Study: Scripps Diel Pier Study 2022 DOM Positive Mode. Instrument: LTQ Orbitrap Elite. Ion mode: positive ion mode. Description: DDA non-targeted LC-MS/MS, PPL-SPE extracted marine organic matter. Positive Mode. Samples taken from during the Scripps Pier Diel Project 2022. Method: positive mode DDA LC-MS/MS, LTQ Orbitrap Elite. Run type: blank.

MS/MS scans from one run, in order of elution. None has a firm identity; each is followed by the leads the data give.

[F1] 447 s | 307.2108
**LARGE [above 30% of base peak]** 157.122 [C9H17O2+ from *CCOC(=O)CCCCCC]
ID: Likely 2-[2-[2-(2-hydroxyethoxy)ethoxy]ethoxy]ethyl heptanoate, CCCCCCC(=O)OCCOCCOCCOCCO (C15H30O6, [M+H]+). Confidence 0.76.
Possible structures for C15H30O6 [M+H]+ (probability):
2-[2-[2-(2-hydroxyethoxy)ethoxy]ethoxy]ethyl heptanoate, CCCCCCC(=O)OCCOCCOCCOCCO, p=0.76
none of these, p=0.24

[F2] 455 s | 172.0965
**SMALL [below 10%]** 100.075 [C5H10NO+] / 130.966 / 125.960 / 148.943 / 116.106 [C6H14NO+]
**MEDIUM [10-30%]** 166.987 / 148.976 / 144.101 [C7H14NO2+] / 128.070 [C6H10NO2+]
**LARGE [above 30% of base peak]** 172.096 [precursor] / 83.049 [C5H7O+] / 127.075 [C7H11O2+]
ID: Ion formula probably C8H14NO3+. Confidence 0.57.
Possible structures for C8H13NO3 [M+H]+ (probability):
1,4-dioxa-8-azaspiro[4.5]decane-8-carbaldehyde, O=CN1CCC2(CC1)OCCO2, p=0.30
none of these, p=0.70

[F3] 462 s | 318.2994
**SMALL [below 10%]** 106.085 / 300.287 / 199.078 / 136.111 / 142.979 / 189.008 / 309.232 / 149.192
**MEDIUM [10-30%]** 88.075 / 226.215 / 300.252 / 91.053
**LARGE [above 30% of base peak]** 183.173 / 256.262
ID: Formula candidates: C18H40NO3+, score 0.60. If C18H40NO3+: main product ions: 256.262 C16H34NO+, 136.111 C9H14N+, 106.085 C4H12NO2+, 91.053 C7H7+, 88.075 C4H10NO+.

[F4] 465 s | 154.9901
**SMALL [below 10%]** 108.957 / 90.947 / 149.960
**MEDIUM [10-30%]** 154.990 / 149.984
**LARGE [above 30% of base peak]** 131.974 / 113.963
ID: Reads as inorganic or metal-containing ion. Confidence 0.80.

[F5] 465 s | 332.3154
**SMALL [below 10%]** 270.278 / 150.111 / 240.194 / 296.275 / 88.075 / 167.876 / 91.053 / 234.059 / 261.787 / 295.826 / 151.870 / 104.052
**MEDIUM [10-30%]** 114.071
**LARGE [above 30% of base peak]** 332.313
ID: Ion formula probably C19H42NO3+.

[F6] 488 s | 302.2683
**SMALL [below 10%]** 241.215 [C15H29O2+] / 256.263 [C16H34NO+] / 102.054 [C4H8NO2+] / 226.252 [C15H32N+] / 74.060 [C3H8NO+] / 106.086 [C4H12NO2+] / 71.085 [C5H11+] / 85.101 [C6H13+] / 116.070 [C5H10NO2+] / 284.257 [C17H34NO2+] / 57.069 [C4H9+]
**MEDIUM [10-30%]** 120.065 [C4H10NO3+] / 88.075 [C4H10NO+]
**LARGE [above 30% of base peak]** 302.268 [precursor]
ID: Ion formula probably C17H36NO3+. The call may need more than this one scan. Confidence 0.67.
Possible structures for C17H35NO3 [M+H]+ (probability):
CCCCCCCCCCCCCNC(C(=O)O)C(C)O, p=0.10
N,N-bis(2-hydroxyethyl)tridecanamide, CCCCCCCCCCCCC(=O)N(CCO)CCO, p=0.04
none of these, p=0.86

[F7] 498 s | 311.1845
**SMALL [below 10%]** 149.022 [C8H5O3+] / 156.011 / 237.777 / 141.090 [C8H13O2+] / 157.950 / 299.094
**MEDIUM [10-30%]** 255.121 [C13H19O5+] / 156.076
**LARGE [above 30% of base peak]** 237.111 [C13H17O4+] / 209.117 [C12H17O3+] / 91.054 [C7H7+]
ID: Ion C17H27O5+, likely [M+H]+ of C17H26O5; structure open. This scan alone may not settle the call. Confidence 0.77.

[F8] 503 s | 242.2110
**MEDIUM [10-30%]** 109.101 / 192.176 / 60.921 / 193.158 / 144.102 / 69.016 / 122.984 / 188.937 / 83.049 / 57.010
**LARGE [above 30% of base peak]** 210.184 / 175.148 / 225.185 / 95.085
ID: Mass differences fit CH4O to 210.184. By mass alone: 109.101 C8H13+, 95.085 C7H11+, 83.049 C5H7O+.

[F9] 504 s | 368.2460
**SMALL [below 10%]** 106.086 [C4H12NO2+] / 168.032 [C4H10NO4S+]
**MEDIUM [10-30%]** 289.292
**LARGE [above 30% of base peak]** 288.289 [C17H38NO2+] / 368.245 [precursor] / 186.043 [C4H12NO5S+]
ID: Ion C17H38NO5S+, likely [M+H]+ of C17H37NO5S; structure open. Likely class: Organic sulfuric acids and derivatives. Confidence 0.72.

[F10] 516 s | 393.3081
**MEDIUM [10-30%]** 336.306 / 268.263 [C17H34NO+] / 291.248
**LARGE [above 30% of base peak]** 335.302 [C19H40N2NaO+] / 393.308 [precursor] / 290.245 [C17H33NNaO+] / 126.052 [C4H9NNaO2+]
ID: [M+Na]+ of C21H42N2O3; probably Myristamidopropyl betaine, CCCCCCCCCCCCCC(=O)NCCC[N+](C)(C)CC(=O)[O-] or a near isomer. Confidence 0.73.
Possible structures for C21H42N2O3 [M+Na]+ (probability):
Myristamidopropyl betaine, CCCCCCCCCCCCCC(=O)NCCC[N+](C)(C)CC(=O)[O-], p=0.73
none of these, p=0.27

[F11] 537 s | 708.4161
**SMALL [below 10%]** 147.065 [C6H11O4+] / 183.101 [C10H15O3+] / 601.326 / 184.074 / 300.270 / 435.255
**MEDIUM [10-30%]** 129.054 [C6H9O3+] / 255.159 / 473.271 [C24H41O9+]
**LARGE [above 30% of base peak]** 201.112 [C10H17O4+] / 273.169 [C14H25O5+] / 401.216 [C20H33O8+]
ID: Ion C34H62NO14+, likely [M+NH4]+ of C34H58O14; structure open. Confidence 0.85.

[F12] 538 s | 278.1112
**SMALL [below 10%]** 114.091 [C6H12NO+] / 100.075 [C5H10NO+] / 128.106 [C7H14NO+] / 111.080 [C7H11O+] / 121.101 [C9H13+] / 81.069 [C6H9+] / 107.085 [C8H11+] / 125.096 [C8H13O+]
**MEDIUM [10-30%]** 181.158 / 83.085 [C6H11+] / 97.101 [C7H13+]
**LARGE [above 30% of base peak]** 278.111 [precursor] / 163.148 / 198.185 [C12H24NO+]
ID: Ion C12H25BrNO+, likely [M+H]+ of C12H24BrNO; structure open. Confidence 0.70.
Possible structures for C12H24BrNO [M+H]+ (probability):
12-bromododecanamide, NC(=O)CCCCCCCCCCCBr, p=0.37
none of these, p=0.63

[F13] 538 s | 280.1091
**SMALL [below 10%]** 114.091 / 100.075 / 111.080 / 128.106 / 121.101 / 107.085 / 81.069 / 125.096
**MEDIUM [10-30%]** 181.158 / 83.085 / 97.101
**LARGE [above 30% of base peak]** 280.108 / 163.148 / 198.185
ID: By mass alone: 163.148 C12H19+, 128.106 C7H14NO+, 125.096 C8H13O+, 121.101 C9H13+, 114.091 C6H12NO+, 111.080 C7H11O+, 107.085 C8H11+, 100.075 C5H10NO+, 97.101 C7H13+, 83.085 C6H11+, 81.069 C6H9+.

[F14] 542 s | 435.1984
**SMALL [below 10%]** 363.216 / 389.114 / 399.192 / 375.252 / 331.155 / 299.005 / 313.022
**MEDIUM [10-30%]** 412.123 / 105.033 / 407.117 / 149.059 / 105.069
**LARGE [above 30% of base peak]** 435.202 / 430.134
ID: By mass alone: 105.069 C8H9+.

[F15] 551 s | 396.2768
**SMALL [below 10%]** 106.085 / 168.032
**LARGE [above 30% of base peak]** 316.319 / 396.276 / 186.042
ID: Mass differences fit SO3 to 316.319. By mass alone: 106.085 C4H12NO2+. Formula candidates: C19H42NO5S+, score 0.41.
